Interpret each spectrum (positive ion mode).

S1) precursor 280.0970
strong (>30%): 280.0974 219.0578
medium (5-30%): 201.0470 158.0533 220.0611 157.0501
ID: Best ion formula, uncertain: C18H16OP+. What was isolated is the M+1 isotope of that ion. Elutes at 667 s.

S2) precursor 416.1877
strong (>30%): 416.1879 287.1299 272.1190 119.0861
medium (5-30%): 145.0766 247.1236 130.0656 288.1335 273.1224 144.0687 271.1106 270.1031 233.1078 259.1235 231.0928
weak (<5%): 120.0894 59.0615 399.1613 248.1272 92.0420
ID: Small ions: 145.0766 C9H9N2+, 130.0656 C9H8N+, 119.0861 C9H11+. Commonly read as 130.0656 (indole methylene), though other structures fit. Elutes at 669 s.

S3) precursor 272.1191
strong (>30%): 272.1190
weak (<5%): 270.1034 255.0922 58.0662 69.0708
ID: Ion C18H14N3+, likely [M+H]+ of C18H13N3; structure open. Elutes at 676 s.

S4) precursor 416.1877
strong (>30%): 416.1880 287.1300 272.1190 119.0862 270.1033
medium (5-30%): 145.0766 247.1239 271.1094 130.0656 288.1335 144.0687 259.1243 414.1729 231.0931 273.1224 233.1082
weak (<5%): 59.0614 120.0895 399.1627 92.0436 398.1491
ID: Formula candidates: C27H22N5+, score 0.09. Small ions: 145.0766 C9H9N2+, 130.0656 C9H8N+, 119.0862 C9H11+. Commonly read as 130.0656 (indole methylene), though other structures fit. Elutes at 680 s.

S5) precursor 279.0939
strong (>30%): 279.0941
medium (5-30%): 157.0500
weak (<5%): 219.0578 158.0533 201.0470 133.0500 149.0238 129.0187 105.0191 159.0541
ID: Best ion formula, uncertain: C18H16OP+. Elutes at 681 s.

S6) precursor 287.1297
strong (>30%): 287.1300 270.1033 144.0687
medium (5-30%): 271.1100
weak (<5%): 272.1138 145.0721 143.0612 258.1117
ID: Best ion formula, uncertain: C18H15N4+. Estimated probability 0.67. Elutes at 686 s.
Possible structures for C18H14N4 [M+H]+ (probability): Nc1ccc(-c2ccc(N)c3cccnc23)c2ncccc12 (in silico): 11% | not listed: 89%
Fragment ions: 144.0687 C9H8N2+• | 270.1033 C18H12N3+ loss of NH3 | 287.1300 C18H15N4+ precursor

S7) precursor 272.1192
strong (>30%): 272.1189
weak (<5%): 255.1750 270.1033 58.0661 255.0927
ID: Composition C18H14N3+; not identified further. A better scan would help confirm this. Elutes at 687 s.

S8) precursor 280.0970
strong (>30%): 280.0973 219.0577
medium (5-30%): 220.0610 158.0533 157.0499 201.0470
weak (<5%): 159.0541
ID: Best ion formula, uncertain: C18H16OP+. What was isolated is the M+1 isotope of that ion. Elutes at 688 s.

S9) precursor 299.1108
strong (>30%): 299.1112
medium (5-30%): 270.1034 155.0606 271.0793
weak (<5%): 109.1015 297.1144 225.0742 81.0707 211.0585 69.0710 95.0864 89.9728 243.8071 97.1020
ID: Composition C12H20NaO7+; not identified further. A better scan would help confirm this. Elutes at 689 s.

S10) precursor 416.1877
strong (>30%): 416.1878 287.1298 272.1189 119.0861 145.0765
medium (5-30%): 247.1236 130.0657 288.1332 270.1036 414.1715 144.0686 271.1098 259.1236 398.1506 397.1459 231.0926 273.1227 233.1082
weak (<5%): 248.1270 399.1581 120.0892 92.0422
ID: Small ions: 145.0765 C9H9N2+, 130.0657 C9H8N+, 119.0861 C9H11+. Commonly read as 130.0657 (indole methylene), though other structures fit. Elutes at 690 s.

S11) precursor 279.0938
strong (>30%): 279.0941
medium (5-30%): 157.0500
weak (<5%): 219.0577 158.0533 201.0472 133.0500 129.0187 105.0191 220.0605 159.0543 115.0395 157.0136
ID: Best ion formula, uncertain: C18H16OP+. Elutes at 692 s.

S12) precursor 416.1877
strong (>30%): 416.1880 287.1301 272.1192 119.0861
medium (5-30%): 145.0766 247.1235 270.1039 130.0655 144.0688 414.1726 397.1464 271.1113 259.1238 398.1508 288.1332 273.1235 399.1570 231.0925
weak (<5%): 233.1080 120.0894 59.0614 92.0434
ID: Small ions: 145.0766 C9H9N2+, 130.0655 C9H8N+, 119.0861 C9H11+. Commonly read as 130.0655 (indole methylene), though other structures fit. Elutes at 700 s.

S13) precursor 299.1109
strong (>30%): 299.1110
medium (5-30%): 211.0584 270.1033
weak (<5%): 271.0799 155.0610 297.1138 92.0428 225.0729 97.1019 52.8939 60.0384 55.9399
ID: Likely Triethyl citrate, CCOC(=O)CC(O)(CC(=O)OCC)C(=O)OCC (C12H20O7, [M+Na]+). Elutes at 702 s.

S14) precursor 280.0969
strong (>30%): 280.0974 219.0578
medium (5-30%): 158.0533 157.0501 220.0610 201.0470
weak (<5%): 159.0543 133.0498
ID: Best ion formula, uncertain: C18H16OP+. What was isolated is the M+1 isotope of that ion. Elutes at 709 s.

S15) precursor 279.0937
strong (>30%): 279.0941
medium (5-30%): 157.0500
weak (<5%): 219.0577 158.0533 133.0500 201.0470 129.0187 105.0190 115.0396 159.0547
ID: Best ion formula, uncertain: C18H16OP+. Elutes at 712 s.

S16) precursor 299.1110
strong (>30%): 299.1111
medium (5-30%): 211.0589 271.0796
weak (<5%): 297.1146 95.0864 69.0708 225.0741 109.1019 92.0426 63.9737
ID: Likely Triethyl citrate, CCOC(=O)CC(O)(CC(=O)OCC)C(=O)OCC (C12H20O7, [M+Na]+). Likely class: Carboxylic acids and derivatives. Estimated probability 0.88. Elutes at 724 s.
Possible structures for C12H20O7 [M+Na]+ (probability): Triethyl citrate, CCOC(=O)CC(O)(CC(=O)OCC)C(=O)OCC: 88% | not listed: 12%
Fragment ions: 69.0708 C5H9+ | 95.0864 C7H11+ | 109.1019 C8H13+ | 211.0589 C8H12NaO5+ loss of C4H8O2 | 225.0741 C9H14NaO5+ loss of C3H6O2 | 271.0796 C10H16NaO7+ loss of C2H4 | 299.1111 C12H20NaO7+ precursor

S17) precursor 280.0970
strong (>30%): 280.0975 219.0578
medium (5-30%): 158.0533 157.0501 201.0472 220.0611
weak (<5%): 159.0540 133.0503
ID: Best ion formula, uncertain: C18H16OP+. What was isolated is the M+1 isotope of that ion. Elutes at 731 s.

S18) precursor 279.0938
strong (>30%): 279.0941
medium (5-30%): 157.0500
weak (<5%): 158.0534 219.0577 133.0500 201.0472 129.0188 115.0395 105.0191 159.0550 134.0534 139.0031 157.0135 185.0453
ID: Best ion formula, uncertain: C18H16OP+. Elutes at 735 s.

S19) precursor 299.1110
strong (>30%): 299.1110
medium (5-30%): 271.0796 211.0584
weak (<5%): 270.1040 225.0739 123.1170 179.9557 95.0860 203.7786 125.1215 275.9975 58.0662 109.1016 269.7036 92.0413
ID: Likely Triethyl citrate, CCOC(=O)CC(O)(CC(=O)OCC)C(=O)OCC (C12H20O7, [M+Na]+). Likely class: Carboxylic acids and derivatives. Estimated probability 0.89. Elutes at 747 s.
Possible structures for C12H20O7 [M+Na]+ (probability): Triethyl citrate, CCOC(=O)CC(O)(CC(=O)OCC)C(=O)OCC: 89% | not listed: 11%
Fragment ions: 95.0860 C7H11+ | 109.1016 C8H13+ | 123.1170 C9H15+ | 211.0584 C8H12NaO5+ loss of C4H8O2 | 225.0739 C9H14NaO5+ loss of C3H6O2 | 271.0796 C10H16NaO7+ loss of C2H4 | 299.1110 C12H20NaO7+ precursor

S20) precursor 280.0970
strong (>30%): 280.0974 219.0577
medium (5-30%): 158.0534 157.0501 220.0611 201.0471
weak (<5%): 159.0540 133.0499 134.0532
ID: Best ion formula, uncertain: C18H16OP+. What was isolated is the M+1 isotope of that ion. Elutes at 753 s.

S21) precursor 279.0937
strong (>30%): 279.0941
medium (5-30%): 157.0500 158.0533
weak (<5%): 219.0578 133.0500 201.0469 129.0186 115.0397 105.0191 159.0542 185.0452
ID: Best ion formula, uncertain: C18H16OP+. Elutes at 757 s.

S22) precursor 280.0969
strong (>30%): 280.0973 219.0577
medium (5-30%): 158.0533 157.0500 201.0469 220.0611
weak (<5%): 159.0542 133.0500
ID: Best ion formula, uncertain: C18H16OP+. What was isolated is the M+1 isotope of that ion. Elutes at 764 s.

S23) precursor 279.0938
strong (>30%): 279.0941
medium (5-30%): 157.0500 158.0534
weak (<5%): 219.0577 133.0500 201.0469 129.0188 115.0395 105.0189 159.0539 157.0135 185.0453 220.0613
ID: Best ion formula, uncertain: C18H16OP+. Elutes at 768 s.

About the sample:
Sample origin: Homo sapiens
MS platform: Q Exactive
Material: cultured cells
Project: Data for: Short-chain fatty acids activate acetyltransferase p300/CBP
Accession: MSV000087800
